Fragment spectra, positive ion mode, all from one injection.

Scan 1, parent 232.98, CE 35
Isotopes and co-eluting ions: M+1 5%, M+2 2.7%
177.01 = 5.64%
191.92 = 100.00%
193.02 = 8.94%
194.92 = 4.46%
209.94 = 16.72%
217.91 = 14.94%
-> Likely inorganic or metal-containing ion. Observed at 665 s.

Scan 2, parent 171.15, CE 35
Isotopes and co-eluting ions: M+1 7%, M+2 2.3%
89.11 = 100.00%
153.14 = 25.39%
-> Tentative composition C9H19N2O+. Observed at 634 s.

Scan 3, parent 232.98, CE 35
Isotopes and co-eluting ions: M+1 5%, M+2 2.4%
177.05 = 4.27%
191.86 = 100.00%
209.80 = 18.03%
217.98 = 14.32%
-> Likely inorganic or metal-containing ion. A better scan would help confirm this. Observed at 671 s.

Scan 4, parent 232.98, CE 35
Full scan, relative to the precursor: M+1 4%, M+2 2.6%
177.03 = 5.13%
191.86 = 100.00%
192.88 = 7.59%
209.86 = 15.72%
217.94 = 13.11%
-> Likely inorganic or metal-containing ion. Observed at 647 s.

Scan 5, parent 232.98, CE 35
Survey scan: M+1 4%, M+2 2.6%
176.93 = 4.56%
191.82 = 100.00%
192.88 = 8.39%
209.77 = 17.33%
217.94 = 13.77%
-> Likely inorganic or metal-containing ion. A better scan would help confirm this. Observed at 642 s.

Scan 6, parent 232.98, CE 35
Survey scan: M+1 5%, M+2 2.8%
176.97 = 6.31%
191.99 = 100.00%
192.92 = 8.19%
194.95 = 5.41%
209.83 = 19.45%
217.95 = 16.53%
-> Likely inorganic or metal-containing ion. Observed at 636 s.

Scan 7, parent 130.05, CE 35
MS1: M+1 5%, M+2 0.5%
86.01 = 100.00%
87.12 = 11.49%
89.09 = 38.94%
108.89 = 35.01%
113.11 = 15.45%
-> Tentative composition C5H8NO3+. Observed at 650 s.

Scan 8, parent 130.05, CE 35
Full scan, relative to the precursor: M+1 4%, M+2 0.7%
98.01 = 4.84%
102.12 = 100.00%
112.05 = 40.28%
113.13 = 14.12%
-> Tentative composition C5H8NO3+. Observed at 658 s.

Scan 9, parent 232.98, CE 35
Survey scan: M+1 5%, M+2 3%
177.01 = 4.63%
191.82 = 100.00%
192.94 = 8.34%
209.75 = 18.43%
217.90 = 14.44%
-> Likely inorganic or metal-containing ion. Observed at 660 s.

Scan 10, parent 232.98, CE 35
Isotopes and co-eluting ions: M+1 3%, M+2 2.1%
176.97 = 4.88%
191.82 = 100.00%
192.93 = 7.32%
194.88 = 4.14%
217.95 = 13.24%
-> Likely inorganic or metal-containing ion. Observed at 663 s.

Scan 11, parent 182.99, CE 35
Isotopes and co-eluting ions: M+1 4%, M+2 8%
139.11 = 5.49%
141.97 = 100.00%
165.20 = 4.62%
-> Likely inorganic or metal-containing ion. Observed at 635 s.

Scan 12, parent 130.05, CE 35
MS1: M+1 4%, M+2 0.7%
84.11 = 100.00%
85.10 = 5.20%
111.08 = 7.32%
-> Tentative composition C5H8NO3+. A better scan would help confirm this. Observed at 655 s.

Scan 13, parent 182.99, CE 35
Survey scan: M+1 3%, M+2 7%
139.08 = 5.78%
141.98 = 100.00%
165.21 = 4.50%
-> Likely inorganic or metal-containing ion. A better scan would help confirm this. Observed at 638 s.

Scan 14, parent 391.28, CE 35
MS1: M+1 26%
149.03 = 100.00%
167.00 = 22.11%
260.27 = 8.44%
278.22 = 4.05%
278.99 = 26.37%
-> Tentative composition C24H39O4+. Observed at 637 s.

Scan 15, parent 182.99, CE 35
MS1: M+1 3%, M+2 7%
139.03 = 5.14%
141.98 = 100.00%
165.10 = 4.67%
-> Likely inorganic or metal-containing ion. Observed at 664 s.

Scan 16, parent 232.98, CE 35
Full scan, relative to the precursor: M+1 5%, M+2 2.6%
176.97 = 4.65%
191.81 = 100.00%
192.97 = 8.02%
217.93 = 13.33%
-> Likely inorganic or metal-containing ion. Observed at 626 s.

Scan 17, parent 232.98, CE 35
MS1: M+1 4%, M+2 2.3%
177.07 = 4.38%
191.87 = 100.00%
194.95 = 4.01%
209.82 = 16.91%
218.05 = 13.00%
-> Likely inorganic or metal-containing ion. A better scan would help confirm this. Observed at 655 s.

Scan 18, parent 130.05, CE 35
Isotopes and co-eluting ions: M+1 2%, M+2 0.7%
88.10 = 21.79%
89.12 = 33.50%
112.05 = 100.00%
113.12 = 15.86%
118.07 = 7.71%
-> Tentative composition C5H8NO3+. Observed at 647 s.

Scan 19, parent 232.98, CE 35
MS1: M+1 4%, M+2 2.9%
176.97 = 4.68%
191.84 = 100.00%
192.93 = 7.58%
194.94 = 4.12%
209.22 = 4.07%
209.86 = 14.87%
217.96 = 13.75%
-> Likely inorganic or metal-containing ion. A better scan would help confirm this. Observed at 631 s.

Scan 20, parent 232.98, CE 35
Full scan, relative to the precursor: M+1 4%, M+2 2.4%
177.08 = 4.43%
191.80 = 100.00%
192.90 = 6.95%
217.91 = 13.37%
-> Likely inorganic or metal-containing ion. Observed at 650 s.

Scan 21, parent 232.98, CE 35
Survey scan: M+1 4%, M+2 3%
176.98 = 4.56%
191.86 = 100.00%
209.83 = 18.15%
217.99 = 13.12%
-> Likely inorganic or metal-containing ion. A better scan would help confirm this. Observed at 653 s.

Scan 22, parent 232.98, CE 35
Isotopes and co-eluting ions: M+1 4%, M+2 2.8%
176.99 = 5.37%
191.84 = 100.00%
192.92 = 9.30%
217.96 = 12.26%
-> Likely inorganic or metal-containing ion. A better scan would help confirm this. Observed at 639 s.

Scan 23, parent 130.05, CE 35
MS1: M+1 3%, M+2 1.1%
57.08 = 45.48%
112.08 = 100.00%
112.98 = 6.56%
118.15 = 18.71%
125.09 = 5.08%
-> Tentative composition C5H8NO3+. Observed at 661 s.

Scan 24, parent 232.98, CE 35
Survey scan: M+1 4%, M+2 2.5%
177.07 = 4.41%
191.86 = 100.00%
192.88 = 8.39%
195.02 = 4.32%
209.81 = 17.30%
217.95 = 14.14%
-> Likely inorganic or metal-containing ion. Observed at 634 s.

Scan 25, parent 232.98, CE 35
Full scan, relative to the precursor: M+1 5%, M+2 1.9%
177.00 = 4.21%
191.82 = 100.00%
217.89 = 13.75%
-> Likely inorganic or metal-containing ion. Observed at 669 s.

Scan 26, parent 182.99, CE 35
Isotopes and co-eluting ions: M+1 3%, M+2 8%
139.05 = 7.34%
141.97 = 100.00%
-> Likely inorganic or metal-containing ion. A better scan would help confirm this. Observed at 643 s.

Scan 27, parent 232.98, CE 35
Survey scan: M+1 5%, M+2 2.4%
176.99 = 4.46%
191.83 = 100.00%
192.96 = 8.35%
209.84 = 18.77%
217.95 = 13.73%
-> Likely inorganic or metal-containing ion. Observed at 628 s.

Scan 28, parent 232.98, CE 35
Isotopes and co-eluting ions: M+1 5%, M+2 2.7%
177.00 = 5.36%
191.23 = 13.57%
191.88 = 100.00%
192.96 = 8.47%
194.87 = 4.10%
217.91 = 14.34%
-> Likely inorganic or metal-containing ion. A better scan would help confirm this. Observed at 657 s.

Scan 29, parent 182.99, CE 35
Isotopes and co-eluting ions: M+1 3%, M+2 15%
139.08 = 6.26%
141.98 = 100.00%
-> Likely inorganic or metal-containing ion. Observed at 646 s.

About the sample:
Listed for the study as a whole: Physcomitrium patens, blank sample
Mass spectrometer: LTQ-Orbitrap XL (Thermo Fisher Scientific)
Sample: organism: Physcomitrium patens; strain: Gransden; tissue: gametophore
Study: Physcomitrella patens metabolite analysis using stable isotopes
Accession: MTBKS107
